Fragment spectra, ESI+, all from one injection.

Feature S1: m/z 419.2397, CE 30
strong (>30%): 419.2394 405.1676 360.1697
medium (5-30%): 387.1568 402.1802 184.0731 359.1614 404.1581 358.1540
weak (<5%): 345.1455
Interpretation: No confident formula. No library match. Elutes at 13.3 min.

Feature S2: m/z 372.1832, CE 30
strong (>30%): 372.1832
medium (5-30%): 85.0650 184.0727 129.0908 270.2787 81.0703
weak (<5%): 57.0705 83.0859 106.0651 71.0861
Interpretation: Candidate ion formulas, none certain: C18H30NO5S+ 0.69. If C18H30NO5S+: main product ions: 129.0908 C7H13O2+, 106.0651 C7H8N+, 85.0650 C5H9O+, 83.0859 C6H11+, 81.0703 C6H9+, 71.0861 C5H11+, 57.0705 C4H9+. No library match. Elutes at 13.3 min.

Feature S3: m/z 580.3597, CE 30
strong (>30%): 184.0731 [C5H15NO4P+]
medium (5-30%): 86.0967 [C5H12N+]
weak (<5%): 185.0762 104.1069
Interpretation: C28H55NO9P+; most likely C28H54NO9P as [M+H]+. No structure assigned. Class: Glycerophospholipids. Elutes at 13.3 min.

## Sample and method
Organism or sample type: Mus musculus
Instrument: Thermo Q Exactive Orbitrap
Strain: C57BL/6
Method: positive mode
Time: day 21 after surgery
Material: kidney
Treatment: unilateral ischemia-reperfusion (UIR)
Run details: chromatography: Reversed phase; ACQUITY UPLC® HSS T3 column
Project: The metabolomic resetting effect of FG4592 in AKI to CKD transition-day 21
